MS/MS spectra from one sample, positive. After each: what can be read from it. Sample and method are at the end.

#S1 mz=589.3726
very strong (> 50 %): 295.1901 [C17H27O4+]
strong (15–50 %): 277.1797 [C17H25O3+] / 296.1934
medium (4–15 %): 221.1170 [C13H17O3+] / 278.1829
weak (≤ 4 %): 193.1223 / 209.1171 / 249.1847 / 259.1691
What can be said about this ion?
Tentative composition C34H53O8+. Estimated probability 0.84. RT = 8.6 min

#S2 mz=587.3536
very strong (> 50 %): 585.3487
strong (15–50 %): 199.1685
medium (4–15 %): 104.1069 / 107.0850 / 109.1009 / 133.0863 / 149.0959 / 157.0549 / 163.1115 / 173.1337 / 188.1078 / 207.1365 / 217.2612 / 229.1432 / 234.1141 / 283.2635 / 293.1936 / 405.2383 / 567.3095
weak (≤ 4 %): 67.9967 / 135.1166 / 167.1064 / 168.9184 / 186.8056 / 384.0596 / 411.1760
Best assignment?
Low-mass fragments fit 109.1009 C8H13+, 104.1069 C5H14NO+. RT = 8.7 min

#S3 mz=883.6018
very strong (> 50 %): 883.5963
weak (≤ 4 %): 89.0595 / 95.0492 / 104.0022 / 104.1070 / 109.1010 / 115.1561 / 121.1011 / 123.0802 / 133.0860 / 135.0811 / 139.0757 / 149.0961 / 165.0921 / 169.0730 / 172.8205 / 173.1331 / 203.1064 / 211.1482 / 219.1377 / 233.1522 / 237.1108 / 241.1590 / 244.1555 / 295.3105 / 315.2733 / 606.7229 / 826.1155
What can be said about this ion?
Low-mass fragments fit 149.0961 C10H13O+, 139.0757 C8H11O2+, 123.0802 C8H11O+, 121.1011 C9H13+, 109.1010 C8H13+, 104.1070 C5H14NO+, 95.0492 C6H7O+, 89.0595 C4H9O2+. RT = 8.8 min

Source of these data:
Species: Ostreopsis
MS platform: LTQ Orbitrap Elite
Extract: PPL solid phase extraction at pH 8
Method: HCD 25 fragmentation
Material: culture supernatant
Project: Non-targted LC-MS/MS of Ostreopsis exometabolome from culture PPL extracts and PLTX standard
Tags: Ostreopsis, DOM, exometabolome
Accession: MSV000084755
